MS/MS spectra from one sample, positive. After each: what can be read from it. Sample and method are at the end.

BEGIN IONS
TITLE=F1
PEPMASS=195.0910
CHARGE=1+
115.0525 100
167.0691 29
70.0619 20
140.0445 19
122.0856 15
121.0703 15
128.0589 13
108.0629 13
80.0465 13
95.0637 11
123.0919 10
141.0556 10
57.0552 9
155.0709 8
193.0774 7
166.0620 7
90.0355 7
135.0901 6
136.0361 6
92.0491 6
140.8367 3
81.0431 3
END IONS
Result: Ion formula probably C13H11N2+. Some main peaks are unassigned, so the spectrum may be mixed. Eluted at 69 s.

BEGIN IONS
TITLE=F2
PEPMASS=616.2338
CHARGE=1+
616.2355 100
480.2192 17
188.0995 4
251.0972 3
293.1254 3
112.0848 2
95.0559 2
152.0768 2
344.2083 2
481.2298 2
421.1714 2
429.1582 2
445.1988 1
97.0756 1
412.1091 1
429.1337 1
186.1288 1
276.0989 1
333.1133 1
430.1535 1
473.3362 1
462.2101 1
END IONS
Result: C27H34N7O10+; most likely C27H33N7O10 as [M+H]+. No structure assigned. Class: Carboxylic acids and derivatives. Eluted at 74 s.
Assigned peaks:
- 97.0756 C5H9N2+
- 186.1288 C13H16N+
- 251.0972 C7H15N4O6+
- 430.1535 C16H24N5O9+
- 616.2355 precursor
Ranked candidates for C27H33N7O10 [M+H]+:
- Heterobactin A, NC(=NCCCC(NC(=O)c1cccc(O)c1O)C(=O)NCC(=O)NC1CCCN(O)C1=O)NC(=O)c1cccc(O)c1O 38%
- none of these 62%

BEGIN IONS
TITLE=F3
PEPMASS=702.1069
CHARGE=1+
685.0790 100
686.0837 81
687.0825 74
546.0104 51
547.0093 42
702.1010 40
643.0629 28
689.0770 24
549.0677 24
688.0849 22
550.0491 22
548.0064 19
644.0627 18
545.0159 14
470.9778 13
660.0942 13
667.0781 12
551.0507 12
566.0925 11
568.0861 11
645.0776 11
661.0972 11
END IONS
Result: Candidate ion formulas, none certain: C34H24NO16+, score 0.19. Neutral losses: NH3 to 685.0790, C2H2O to 660.0942. Eluted at 70 s.

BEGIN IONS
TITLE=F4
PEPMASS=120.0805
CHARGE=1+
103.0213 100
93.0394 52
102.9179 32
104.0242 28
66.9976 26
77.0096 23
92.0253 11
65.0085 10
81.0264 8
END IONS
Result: Ion formula probably C8H10N+. Eluted at 78 s.

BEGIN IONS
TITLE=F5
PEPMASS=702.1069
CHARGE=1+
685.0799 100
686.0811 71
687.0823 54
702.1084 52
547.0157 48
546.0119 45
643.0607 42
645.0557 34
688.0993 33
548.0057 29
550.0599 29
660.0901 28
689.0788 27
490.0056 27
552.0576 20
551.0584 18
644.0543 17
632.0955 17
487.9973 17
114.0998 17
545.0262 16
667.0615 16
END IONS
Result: Candidate ion formulas, none certain: C22H28N3O23+, score 0.21; C34H24NO16+, score 0.17. Neutral losses: NH3 to 685.0799. Eluted at 75 s.

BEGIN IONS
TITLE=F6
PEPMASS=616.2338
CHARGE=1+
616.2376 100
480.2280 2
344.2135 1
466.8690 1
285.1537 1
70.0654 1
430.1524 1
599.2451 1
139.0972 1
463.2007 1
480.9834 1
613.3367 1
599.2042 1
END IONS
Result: Ion formula probably C27H34N7O10+. A better scan would help confirm this. Eluted at 76 s.

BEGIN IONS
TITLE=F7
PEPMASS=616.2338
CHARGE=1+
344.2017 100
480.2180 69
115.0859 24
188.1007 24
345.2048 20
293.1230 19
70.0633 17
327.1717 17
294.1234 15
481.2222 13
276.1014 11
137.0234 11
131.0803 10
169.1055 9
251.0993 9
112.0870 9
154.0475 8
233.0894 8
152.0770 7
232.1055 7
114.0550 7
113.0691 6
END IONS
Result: Ion formula C27H34N7O10+; adduct and structure open. Class: Carboxylic acids and derivatives. Eluted at 70 s.
Assigned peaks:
- 70.0633 C4H8N+
- 112.0870 C5H10N3+
- 114.0550 C5H8NO2+
- 115.0859 C5H11N2O+
- 131.0803 C5H11N2O2+
- 137.0234 C7H5O3+
- 294.1234 C17H16N3O2+

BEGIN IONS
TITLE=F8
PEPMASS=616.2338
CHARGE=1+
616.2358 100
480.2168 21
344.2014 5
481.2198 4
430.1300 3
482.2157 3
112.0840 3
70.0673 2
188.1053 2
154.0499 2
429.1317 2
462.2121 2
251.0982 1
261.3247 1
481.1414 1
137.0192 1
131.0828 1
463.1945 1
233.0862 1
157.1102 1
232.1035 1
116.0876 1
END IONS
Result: C27H34N7O10+; most likely C27H33N7O10 as [M+H]+. No structure assigned. Class: Carboxylic acids and derivatives. Eluted at 76 s.
Assigned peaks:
- 154.0499 C7H8NO3+
- 188.1053 C12H14NO+
- 232.1035 C7H14N5O4+
- 233.0862 C7H13N4O5+
- 251.0982 C7H15N4O6+
- 616.2358 precursor
Ranked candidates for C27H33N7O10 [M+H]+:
- Heterobactin A, NC(=NCCCC(NC(=O)c1cccc(O)c1O)C(=O)NCC(=O)NC1CCCN(O)C1=O)NC(=O)c1cccc(O)c1O 43%
- NC(=NCCCC(NC(=O)c1ccccc1O)C(=O)NCC(=O)NC1CC(O)CN(O)C1=O)NC(=O)c1cccc(O)c1O (in silico) 4%
- none of these 53%

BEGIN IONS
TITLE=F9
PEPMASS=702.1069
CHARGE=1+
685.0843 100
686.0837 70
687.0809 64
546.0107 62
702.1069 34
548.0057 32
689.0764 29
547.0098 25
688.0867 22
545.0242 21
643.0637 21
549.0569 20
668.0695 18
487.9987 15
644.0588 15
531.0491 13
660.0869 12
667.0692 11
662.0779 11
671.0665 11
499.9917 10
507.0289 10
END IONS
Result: Candidate ion formulas, none certain: C22H28N3O23+, score 0.23; C34H24NO16+, score 0.17. Neutral losses: NH3 to 685.0843, CH5N to 671.0665, H2O + NH3 to 667.0692. Eluted at 73 s.

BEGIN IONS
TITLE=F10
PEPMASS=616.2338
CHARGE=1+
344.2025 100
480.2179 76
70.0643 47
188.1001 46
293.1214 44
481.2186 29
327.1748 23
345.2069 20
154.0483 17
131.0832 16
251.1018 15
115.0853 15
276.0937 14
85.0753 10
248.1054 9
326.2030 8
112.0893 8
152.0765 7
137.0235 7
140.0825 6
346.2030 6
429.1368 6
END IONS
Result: Tentatively Heterobactin A, NC(=NCCCC(NC(=O)c1cccc(O)c1O)C(=O)NCC(=O)NC1CCCN(O)C1=O)NC(=O)c1cccc(O)c1O or a related isomer (C27H33N7O10, [M+H]+). Class: Carboxylic acids and derivatives. A better scan would help confirm this. Eluted at 74 s.
Assigned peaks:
- 70.0643 C4H8N+
- 85.0753 C4H9N2+
- 115.0853 C5H11N2O+
- 137.0235 C7H5O3+
- 248.1054 C17H14NO+
Ranked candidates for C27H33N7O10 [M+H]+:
- Heterobactin A, NC(=NCCCC(NC(=O)c1cccc(O)c1O)C(=O)NCC(=O)NC1CCCN(O)C1=O)NC(=O)c1cccc(O)c1O 67%
- none of these 33%

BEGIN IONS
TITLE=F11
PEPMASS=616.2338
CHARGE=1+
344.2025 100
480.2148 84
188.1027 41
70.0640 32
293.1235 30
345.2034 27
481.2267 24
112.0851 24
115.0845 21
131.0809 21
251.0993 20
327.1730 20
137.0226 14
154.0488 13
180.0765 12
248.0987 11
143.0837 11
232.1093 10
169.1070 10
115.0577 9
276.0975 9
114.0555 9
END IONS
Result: [M+H]+ of C27H33N7O10; probably Heterobactin A, NC(=NCCCC(NC(=O)c1cccc(O)c1O)C(=O)NCC(=O)NC1CCCN(O)C1=O)NC(=O)c1cccc(O)c1O or a near isomer. Class: Carboxylic acids and derivatives. Eluted at 76 s.
Assigned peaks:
- 70.0640 C4H8N+
- 112.0851 C5H10N3+
- 114.0555 C5H8NO2+
- 131.0809 C5H11N2O2+
- 137.0226 C7H5O3+
- 143.0837 C11H11+
- 154.0488 C7H8NO3+
- 169.1070 C7H13N4O+
- 180.0765 C8H10N3O2+
- 188.1027 C7H14N3O3+
- 248.0987 C7H14N5O5+
Ranked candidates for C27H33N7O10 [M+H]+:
- Heterobactin A, NC(=NCCCC(NC(=O)c1cccc(O)c1O)C(=O)NCC(=O)NC1CCCN(O)C1=O)NC(=O)c1cccc(O)c1O 70%
- none of these 30%

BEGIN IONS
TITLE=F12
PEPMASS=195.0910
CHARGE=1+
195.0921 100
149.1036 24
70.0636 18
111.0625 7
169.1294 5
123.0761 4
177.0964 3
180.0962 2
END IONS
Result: Ion formula probably C13H11N2+. A better scan would help confirm this. Eluted at 69 s.

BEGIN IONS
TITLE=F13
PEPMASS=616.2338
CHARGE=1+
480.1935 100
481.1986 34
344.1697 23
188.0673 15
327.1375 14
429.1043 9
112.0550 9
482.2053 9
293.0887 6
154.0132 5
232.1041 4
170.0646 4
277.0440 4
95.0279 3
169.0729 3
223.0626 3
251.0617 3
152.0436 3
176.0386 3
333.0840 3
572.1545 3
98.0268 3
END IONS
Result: Ion formula probably C27H34N7O10+. A better scan would help confirm this. Eluted at 77 s.
Assigned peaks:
- 154.0132 C6H4NO4+
- 170.0646 C4H12NO6+
- 232.1041 C7H14N5O4+
Ranked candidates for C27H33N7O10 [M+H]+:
- Heterobactin A, NC(=NCCCC(NC(=O)c1cccc(O)c1O)C(=O)NCC(=O)NC1CCCN(O)C1=O)NC(=O)c1cccc(O)c1O 24%
- none of these 76%

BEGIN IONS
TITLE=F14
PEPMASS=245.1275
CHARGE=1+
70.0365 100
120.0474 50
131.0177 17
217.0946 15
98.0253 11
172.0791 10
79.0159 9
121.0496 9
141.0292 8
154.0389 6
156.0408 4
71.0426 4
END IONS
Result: Ion formula probably C14H17N2O2+. A better scan would help confirm this. Eluted at 78 s.

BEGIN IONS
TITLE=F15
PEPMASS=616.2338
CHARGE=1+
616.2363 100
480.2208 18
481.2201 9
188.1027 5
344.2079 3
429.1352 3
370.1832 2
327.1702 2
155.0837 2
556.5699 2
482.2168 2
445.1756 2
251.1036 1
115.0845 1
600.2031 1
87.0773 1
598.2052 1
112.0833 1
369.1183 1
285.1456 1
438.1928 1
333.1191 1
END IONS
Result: Ion formula probably C27H34N7O10+. Eluted at 73 s.
Assigned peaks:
- 155.0837 C12H11+
- 188.1027 C7H14N3O3+
- 600.2031 C26H30N7O10+ (loss of CH4)
- 616.2363 precursor
Ranked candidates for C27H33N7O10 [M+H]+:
- Heterobactin A, NC(=NCCCC(NC(=O)c1cccc(O)c1O)C(=O)NCC(=O)NC1CCCN(O)C1=O)NC(=O)c1cccc(O)c1O 38%
- none of these 62%

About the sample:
Sample origin: Antarctic bacteria
MS platform: Agilent QTOF
Study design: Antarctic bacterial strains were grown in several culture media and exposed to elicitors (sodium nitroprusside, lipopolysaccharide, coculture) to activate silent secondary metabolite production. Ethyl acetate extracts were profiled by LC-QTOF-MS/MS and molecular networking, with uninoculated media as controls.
Medium: YEME
Treatment: untreated control
Dataset: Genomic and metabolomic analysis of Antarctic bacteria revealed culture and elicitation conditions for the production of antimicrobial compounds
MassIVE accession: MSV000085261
